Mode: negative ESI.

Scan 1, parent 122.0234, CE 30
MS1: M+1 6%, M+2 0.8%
weak (<15%) | 61.987; 66.033 [C4H4N-]; 72.041; 94.979; 95.012 [C5H3O2-]
strong (>15%) | 94.028 [C5H4NO-]; 122.024 [precursor]
-> Likely formula C6H5NO2 ([M-H]-, ion C6H4NO2-). Confidence 0.89. Retention 0.7 min.

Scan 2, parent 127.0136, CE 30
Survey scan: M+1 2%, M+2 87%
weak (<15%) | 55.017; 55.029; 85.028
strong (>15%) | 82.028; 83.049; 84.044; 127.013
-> By mass alone: 55.029 C2H3N2-, 55.017 C3H3O-. No confident formula. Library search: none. Retention 1.0 min.

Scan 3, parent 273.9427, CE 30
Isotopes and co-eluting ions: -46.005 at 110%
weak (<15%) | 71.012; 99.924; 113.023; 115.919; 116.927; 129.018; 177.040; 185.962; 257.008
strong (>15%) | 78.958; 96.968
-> Likely inorganic or metal-containing ion. Confidence 0.80. Retention 1.1 min.

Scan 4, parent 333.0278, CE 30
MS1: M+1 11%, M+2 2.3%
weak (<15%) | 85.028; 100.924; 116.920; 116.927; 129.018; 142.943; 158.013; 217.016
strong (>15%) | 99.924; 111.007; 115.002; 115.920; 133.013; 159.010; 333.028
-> By mass alone: 115.002 C4H3O4-. Formula candidates: C13H9N4O5S-, score 0.17. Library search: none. Retention 1.2 min.

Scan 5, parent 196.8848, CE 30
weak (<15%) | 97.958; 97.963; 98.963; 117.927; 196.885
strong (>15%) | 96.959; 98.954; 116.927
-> Likely inorganic or metal-containing ion. Confidence 0.80. The spectrum may be mixed. Retention 1.2 min.

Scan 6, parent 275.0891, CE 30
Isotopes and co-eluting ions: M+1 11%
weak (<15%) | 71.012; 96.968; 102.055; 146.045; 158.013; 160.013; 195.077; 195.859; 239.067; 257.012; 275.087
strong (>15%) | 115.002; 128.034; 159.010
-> Ion formula C10H15N2O7-; adduct and structure open. Retention 1.2 min.

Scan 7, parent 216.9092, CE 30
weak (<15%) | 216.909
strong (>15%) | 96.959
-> Likely inorganic or metal-containing ion. A better scan would help confirm this. Confidence 0.77. Retention 1.2 min.

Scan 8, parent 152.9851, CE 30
weak (<15%) | 71.012 [C3H3O2-]; 79.955; 82.028; 108.044; 108.995; 109.028; 109.039; 110.023; 110.060; 123.044; 132.046; 134.974
strong (>15%) | 80.964 [HO3S-]; 152.985 [precursor]
-> [M-H]- of C3H6O5S; best candidate, uncertain: 3-Sulfopropanoic acid, O=C(O)CCS(=O)(=O)O. Confidence 0.55. Retention 1.2 min.
Ranked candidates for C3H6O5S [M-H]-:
  3-Sulfopropanoic acid, O=C(O)CCS(=O)(=O)O, p=0.55
  3-hydroxy-2-oxopropane-1-sulfonic acid, O=C(CO)CS(=O)(=O)O, p=0.05
  none of these, p=0.40

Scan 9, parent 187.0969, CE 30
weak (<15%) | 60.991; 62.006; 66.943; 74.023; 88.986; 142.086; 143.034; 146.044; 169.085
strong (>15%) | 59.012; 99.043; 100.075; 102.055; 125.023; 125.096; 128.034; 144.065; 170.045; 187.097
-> Ion formula C9H15O4-; adduct and structure open. A better scan would help confirm this. Retention 1.2 min.

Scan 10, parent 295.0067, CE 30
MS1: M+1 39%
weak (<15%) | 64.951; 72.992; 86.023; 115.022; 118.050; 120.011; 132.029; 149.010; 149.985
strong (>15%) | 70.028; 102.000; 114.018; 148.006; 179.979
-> By mass alone: 114.018 C4H4NO3-, 70.028 C3H4NO-. No confident formula. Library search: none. Retention 1.3 min.

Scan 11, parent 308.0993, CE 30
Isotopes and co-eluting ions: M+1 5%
weak (<15%) | 96.968; 98.060; 101.023 [C4H5O3-]; 102.055 [C4H8NO2-]; 105.018; 119.034; 135.029; 144.065; 147.048; 170.045 [C7H8NO4-]; 200.056 [C8H10NO5-]; 218.067 [C8H12NO6-]
strong (>15%) | 87.007 [C3H3O3-]; 128.034 [C5H6NO3-]; 146.045 [C5H8NO4-]
-> [M-H]- of C11H19NO9; best candidate, uncertain: N-acetylneuraminate, CC(=O)NC1C(O)CC(O)(C(=O)O)OC1C(O)C(O)CO. Confidence 0.50. Retention 1.4 min.
Ranked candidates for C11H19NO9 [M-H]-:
  N-acetylneuraminate, CC(=O)NC1C(O)CC(O)(C(=O)O)OC1C(O)C(O)CO, p=0.50
  Aceneuramic acid, CC(=O)NC(C(O)CC(=O)C(=O)O)C(O)C(O)C(O)CO, p=0.15
  3-acetyl-5-amino-4,6,7,8,9-pentahydroxy-2-oxononanoic acid, CC(=O)C(C(=O)C(=O)O)C(O)C(N)C(O)C(O)C(O)CO, p=0.09
  NC(CCC(=O)O)C(=O)OC(C=O)C(O)C(O)C(O)CO, p=0.06
  none of these, p=0.20

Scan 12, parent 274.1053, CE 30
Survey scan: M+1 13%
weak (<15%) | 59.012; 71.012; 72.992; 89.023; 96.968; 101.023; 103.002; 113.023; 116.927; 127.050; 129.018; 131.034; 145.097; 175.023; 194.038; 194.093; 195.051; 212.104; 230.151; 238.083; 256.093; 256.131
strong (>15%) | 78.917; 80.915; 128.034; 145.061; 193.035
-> Precursor loses C5H7NO3 to 145.061. By mass alone: 89.023 C3H5O3-. No confident formula. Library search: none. Retention 1.4 min.

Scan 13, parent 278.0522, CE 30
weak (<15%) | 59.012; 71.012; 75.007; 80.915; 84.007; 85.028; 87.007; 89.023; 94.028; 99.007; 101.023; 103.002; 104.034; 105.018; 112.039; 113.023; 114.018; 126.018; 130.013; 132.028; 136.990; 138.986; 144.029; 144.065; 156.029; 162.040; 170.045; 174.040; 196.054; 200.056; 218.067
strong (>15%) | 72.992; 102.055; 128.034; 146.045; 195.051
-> By mass alone: 114.018 C4H4NO3-, 103.002 C3H3O4-, 102.055 C4H8NO2-, 89.023 C3H5O3-, 75.007 C2H3O3-, 72.992 C2HO3-, 59.012 C2H3O2-. Formula candidates: C9H12NO9-, score 0.40; C10H16NO4S2-, score 0.10. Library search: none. The spectrum may be mixed. Retention 1.4 min.

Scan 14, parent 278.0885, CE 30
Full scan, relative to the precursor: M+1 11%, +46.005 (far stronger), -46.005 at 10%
weak (<15%) | 59.012 [C2H3O2-]; 72.992 [C2HO3-]; 75.007 [C2H3O3-]; 84.007; 85.028; 87.007; 89.023 [C3H5O3-]; 99.007; 101.023 [C4H5O3-]; 103.002 [C3H3O4-]; 104.034 [C3H6NO3-]; 105.018; 110.023; 112.039; 113.023 [C5H5O3-]; 114.018 [C4H4NO3-]; 115.019; 121.028; 126.018; 130.013; 132.029; 137.994; 138.986 [C2H3O7-]; 144.028 [C5H6NO4-]; 144.065; 148.990; 156.029 [C6H6NO4-]; 161.008 [C5H5O6-]; 188.986; 196.054; 200.055 [C8H10NO5-]
strong (>15%) | 102.055 [C4H8NO2-]; 128.034 [C5H6NO3-]; 136.990; 146.045 [C5H8NO4-]; 195.050 [C6H11O7-]
-> Ion formula probably C10H16NO8-. Another ion of the same compound would help confirm this. Confidence 0.86. Retention 1.4 min.

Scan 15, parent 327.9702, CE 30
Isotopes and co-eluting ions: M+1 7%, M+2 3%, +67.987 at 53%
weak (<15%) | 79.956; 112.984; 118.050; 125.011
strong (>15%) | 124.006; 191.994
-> Formula candidates: C10H6N3O6S2-, score 0.28. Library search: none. Retention 1.5 min.

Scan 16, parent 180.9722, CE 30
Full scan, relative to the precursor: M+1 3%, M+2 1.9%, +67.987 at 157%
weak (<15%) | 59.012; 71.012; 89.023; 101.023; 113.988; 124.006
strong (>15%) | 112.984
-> Formula candidates: C3H5N2O3S2-, score 0.28. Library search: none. Retention 1.5 min.

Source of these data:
Species: Mus musculus
Instrument: Thermo Q Exactive Orbitrap
Preparation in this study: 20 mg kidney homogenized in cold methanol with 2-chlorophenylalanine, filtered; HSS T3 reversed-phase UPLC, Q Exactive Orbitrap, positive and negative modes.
Sample: treatment: unilateral ischemia-reperfusion (UIR); method: negative mode; strain: C57BL/6; material: kidney; time: day 21 after surgery
Title: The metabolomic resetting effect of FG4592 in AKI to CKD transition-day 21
